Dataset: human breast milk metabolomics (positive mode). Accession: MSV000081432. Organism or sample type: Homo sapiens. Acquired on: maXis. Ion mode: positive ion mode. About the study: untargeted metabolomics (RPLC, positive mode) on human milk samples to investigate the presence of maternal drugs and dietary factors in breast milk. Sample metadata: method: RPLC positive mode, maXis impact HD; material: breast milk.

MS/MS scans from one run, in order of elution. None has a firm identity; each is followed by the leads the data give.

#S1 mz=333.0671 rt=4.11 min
92.048=12.2%
92.978=11.6% C3H2NaS+
105.070=13.7% C8H9+
107.089=13.3%
108.048=13.5% C3H10NOS+
110.034=13.3%
122.104=9.9%
123.119=13.5%
124.115=22.2%
125.126=9.9%
149.062=14.7%
154.064=12.4%
156.079=11.6%
170.052=15.1%
172.049=12.2% C7H7N3NaO+
174.060=11.6% C7H12NO2S+
217.080=10.8%
227.044=10.6%
234.031=12.4%
236.003=9.5% C10H6NO4S+ (C2H8N3Na lost)
237.045=9.9% C9H9N4O2S+ (C3H5NaO2 lost)
240.010=12.2%
256.155=13.7%
278.956=10.4%
282.006=12.8%
301.026=12.4%
331.211=10.1%
333.066=100.0% precursor
Ion formula C12H14N4NaO4S+; adduct and structure open. Likely class: Benzene and substituted derivatives. This ion alone may not settle the call.

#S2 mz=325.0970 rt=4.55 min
92.048=22.1% C6H6N+
108.045=53.2% C6H6NO+
108.074=13.5%
112.050=11.2% C4H6N3O+
124.052=11.6% C5H6N3O+
140.048=11.9%
142.062=100.0% C5H8N3O2+
156.011=44.5% C6H6NO2S+
157.018=23.1% C4H5N4OS+
158.011=10.9%
160.059=10.9%
169.083=13.5%
170.093=37.2% C7H12N3O2+
173.057=27.8% C6H9N2O4+
177.093=11.0% C11H13O2+
199.011=11.2%
203.954=10.5%
204.889=13.7%
216.059=18.7% C11H10N3S+
218.954=10.9%
231.088=30.6% C11H11N4O2+ (C2H6O2S lost)
250.978=11.2%
259.119=16.7% C13H15N4O2+ (H2O2S lost)
259.149=11.0%
270.997=11.6%
288.064=11.2%
323.201=10.9%
325.098=13.9% precursor
C13H17N4O4S+; most likely C13H16N4O4S as [M+H]+. No structure assigned. Likely class: Benzene and substituted derivatives. This scan alone may not settle the call.

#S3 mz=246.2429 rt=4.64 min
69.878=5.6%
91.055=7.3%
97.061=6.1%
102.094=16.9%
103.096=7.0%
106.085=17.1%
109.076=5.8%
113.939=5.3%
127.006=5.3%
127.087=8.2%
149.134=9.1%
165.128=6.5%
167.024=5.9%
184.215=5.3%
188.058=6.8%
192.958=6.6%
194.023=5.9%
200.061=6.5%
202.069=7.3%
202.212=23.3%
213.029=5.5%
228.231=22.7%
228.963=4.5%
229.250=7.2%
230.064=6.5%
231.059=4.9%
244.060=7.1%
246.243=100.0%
Ion formula probably C14H32NO2+.

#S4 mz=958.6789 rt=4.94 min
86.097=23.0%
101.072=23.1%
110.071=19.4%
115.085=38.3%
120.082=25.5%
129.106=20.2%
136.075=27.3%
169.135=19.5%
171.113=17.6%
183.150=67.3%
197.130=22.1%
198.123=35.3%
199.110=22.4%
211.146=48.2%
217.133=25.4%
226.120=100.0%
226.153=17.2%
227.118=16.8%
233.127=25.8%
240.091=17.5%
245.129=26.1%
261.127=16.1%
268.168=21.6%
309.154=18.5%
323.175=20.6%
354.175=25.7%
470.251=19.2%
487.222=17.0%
Fragments with one fitting formula: 115.085 C5H11N2O+, 101.072 C4H9N2O+, 86.097 C5H12N+. Often a marker: 86.097 (leucine or isoleucine immonium); isomers are possible.

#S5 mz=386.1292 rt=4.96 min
93.111=7.3%
108.044=6.8% C6H6NO+
109.064=6.3%
110.031=8.2%
124.049=6.3%
131.107=6.6%
132.046=6.8%
141.056=6.4% C7H9O3+
153.078=6.6% C6H9N4O+
156.008=11.3%
160.066=7.8%
184.939=6.5%
186.065=6.5%
187.089=9.1%
191.820=7.6%
207.135=6.3%
215.097=6.3% C8H15N4OS+
229.109=100.0% C12H13N4O+
230.116=47.9%
231.126=33.5%
232.109=6.9% C12H14N3O2+
252.985=10.3%
275.905=7.9%
293.078=6.9%
294.961=6.9%
307.149=6.9%
320.152=10.7% C18H18N5O+ (H2O2S lost)
386.126=27.0% precursor
C18H20N5O3S+; most likely C18H19N5O3S as [M+H]+. No structure assigned.
Structure candidates for C18H19N5O3S [M+H]+, most likely first: 14% COc1ccc(C)c(Nc2nccnc2NS(=O)(=O)c2cccc(N)c2)c1; 5% Nc1ccc(S(=O)(=O)Nc2nc3ccccc3nc2N2CCOCC2)cc1; 81% none of these

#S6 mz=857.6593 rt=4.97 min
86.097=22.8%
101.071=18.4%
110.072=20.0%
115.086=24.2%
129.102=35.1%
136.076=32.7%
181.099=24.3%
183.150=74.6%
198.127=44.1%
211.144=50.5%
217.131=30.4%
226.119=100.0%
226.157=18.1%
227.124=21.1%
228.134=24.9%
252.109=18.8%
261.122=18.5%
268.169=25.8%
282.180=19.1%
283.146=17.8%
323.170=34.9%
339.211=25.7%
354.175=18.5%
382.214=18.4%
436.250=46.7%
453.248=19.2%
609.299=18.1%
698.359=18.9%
Fragments with one fitting formula: 115.086 C5H11N2O+, 101.071 C4H9N2O+, 86.097 C5H12N+. Often a marker: 86.097 (leucine or isoleucine immonium); isomers are possible.

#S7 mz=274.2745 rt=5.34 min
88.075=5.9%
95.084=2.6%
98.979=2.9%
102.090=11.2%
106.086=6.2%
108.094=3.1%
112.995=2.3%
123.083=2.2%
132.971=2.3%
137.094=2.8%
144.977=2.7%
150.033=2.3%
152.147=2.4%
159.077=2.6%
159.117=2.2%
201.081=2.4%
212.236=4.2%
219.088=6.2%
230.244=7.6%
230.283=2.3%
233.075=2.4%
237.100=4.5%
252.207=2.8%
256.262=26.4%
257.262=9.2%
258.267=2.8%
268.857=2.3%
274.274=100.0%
Ion formula probably C16H36NO2+.

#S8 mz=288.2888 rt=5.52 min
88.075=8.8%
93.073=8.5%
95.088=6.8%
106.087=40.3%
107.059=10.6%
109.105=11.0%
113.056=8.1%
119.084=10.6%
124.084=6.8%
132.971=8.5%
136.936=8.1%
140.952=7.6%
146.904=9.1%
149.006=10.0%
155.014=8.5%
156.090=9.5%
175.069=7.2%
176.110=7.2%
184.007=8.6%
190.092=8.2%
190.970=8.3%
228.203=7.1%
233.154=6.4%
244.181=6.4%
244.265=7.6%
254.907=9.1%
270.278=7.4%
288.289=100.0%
Ion formula probably C17H38NO2+.

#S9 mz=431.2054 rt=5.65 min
89.964=3.2%
98.988=2.7%
101.056=3.1%
103.058=3.1%
104.055=2.8%
105.068=8.3%
107.087=4.8% C8H11+
111.043=3.2%
123.081=3.0%
124.084=2.6%
133.065=100.0% C9H9O+
134.069=10.5%
135.079=2.8%
151.077=13.5%
235.124=4.2%
260.938=2.5%
261.140=2.5%
270.929=2.6%
279.125=3.0%
296.098=2.8%
297.131=5.6%
298.134=5.8%
305.131=2.9%
306.094=2.6%
317.211=3.6%
331.244=2.9%
385.187=3.1%
389.137=2.9%
Ion formula probably C24H31O7+. This scan alone may not settle the call.

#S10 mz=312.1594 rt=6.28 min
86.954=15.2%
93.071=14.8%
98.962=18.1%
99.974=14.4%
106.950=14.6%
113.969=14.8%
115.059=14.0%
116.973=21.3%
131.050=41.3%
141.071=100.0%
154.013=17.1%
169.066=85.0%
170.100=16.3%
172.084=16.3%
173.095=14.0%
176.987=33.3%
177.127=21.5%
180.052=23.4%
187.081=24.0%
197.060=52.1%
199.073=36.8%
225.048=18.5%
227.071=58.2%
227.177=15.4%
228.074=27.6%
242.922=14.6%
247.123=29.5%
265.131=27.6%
[M+H]+ of C19H21NO3; best candidate, uncertain: Piperettine, O=C(C=CC=CC=Cc1ccc2c(c1)OCO2)N1CCCCC1. Some main peaks are unassigned, so the spectrum may be mixed.

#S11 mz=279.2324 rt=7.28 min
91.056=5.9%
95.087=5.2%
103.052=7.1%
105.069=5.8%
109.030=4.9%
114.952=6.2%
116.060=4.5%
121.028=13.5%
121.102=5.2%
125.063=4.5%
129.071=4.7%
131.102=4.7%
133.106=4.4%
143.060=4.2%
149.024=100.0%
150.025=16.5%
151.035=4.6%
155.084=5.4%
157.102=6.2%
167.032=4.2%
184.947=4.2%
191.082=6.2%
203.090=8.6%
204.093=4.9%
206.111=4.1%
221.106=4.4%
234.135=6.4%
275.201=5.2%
Ion formula probably C18H31O2+. This scan alone may not settle the call. Some main peaks are unassigned, so the spectrum may be mixed.

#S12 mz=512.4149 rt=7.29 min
89.060=52.7% C4H9O2+
115.073=11.6%
117.092=10.7% C6H13O2+
132.925=8.9%
133.086=100.0% C6H13O3+
169.970=8.9%
177.110=44.8%
178.121=11.7% C11H16NO+
181.948=13.5%
221.135=14.4%
239.153=12.6%
240.154=10.5%
255.060=10.5%
275.198=8.9%
280.143=9.1%
283.177=16.2% C12H27O7+
284.177=8.9%
285.059=12.1%
293.211=11.0%
298.916=10.3%
304.909=9.6%
327.202=70.5% C14H31O8+
328.209=9.4%
344.906=9.8%
351.188=8.9%
351.873=9.8%
353.213=8.9%
367.865=10.1%
Ion formula probably C26H58NO8+.
Structure candidates for C26H54O8 [M+NH4]+, most likely first: 44% Dodecylheptaglycol, CCCCCCCCCCCCOCCOCCOCCOCCOCCOCCOCCO; 56% none of these

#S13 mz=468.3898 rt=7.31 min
85.102=12.7% C6H13+
89.061=29.5%
133.087=100.0%
134.085=15.5%
135.006=10.9%
140.066=12.1%
145.107=9.0%
151.102=13.4%
163.037=12.6%
172.097=10.2% C8H14NO3+
177.114=25.3%
192.972=9.0%
195.119=21.4%
195.938=9.0%
239.151=18.2%
240.150=17.0%
250.185=8.8%
251.085=10.0%
255.085=9.7%
283.178=37.2% C12H27O7+
283.226=12.9%
301.137=8.8%
322.833=9.2%
339.191=18.3%
340.202=11.5%
341.000=9.8%
353.251=10.9% C17H37O7+
374.944=8.8%
Ion formula probably C24H54NO7+.
Structure candidates for C24H50O7 [M+NH4]+, most likely first: 39% Hexaethylene glycol monododecyl ether, CCCCCCCCCCCCOCCOCCOCCOCCOCCOCCO; 61% none of these

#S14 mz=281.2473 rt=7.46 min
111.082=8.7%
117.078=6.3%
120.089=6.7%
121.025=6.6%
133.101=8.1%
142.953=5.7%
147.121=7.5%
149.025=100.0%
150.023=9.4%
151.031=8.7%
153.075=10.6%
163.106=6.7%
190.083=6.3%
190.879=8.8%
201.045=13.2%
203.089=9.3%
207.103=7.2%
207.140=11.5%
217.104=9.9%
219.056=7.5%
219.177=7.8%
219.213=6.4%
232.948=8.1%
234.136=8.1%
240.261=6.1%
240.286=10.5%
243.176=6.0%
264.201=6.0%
Ion formula C18H33O2+; adduct and structure open. This scan alone may not settle the call. Some main peaks are unassigned, so the spectrum may be mixed.

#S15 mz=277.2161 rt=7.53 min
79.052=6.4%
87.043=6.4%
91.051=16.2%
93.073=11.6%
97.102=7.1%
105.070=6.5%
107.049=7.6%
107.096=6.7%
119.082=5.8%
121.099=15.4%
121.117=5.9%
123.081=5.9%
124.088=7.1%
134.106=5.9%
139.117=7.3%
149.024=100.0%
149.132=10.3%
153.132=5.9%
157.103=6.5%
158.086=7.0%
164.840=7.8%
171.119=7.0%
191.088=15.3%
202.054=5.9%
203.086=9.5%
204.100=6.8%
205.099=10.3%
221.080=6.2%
Ion formula C18H29O2+; adduct and structure open. This scan alone may not settle the call. Some main peaks are unassigned, so the spectrum may be mixed.
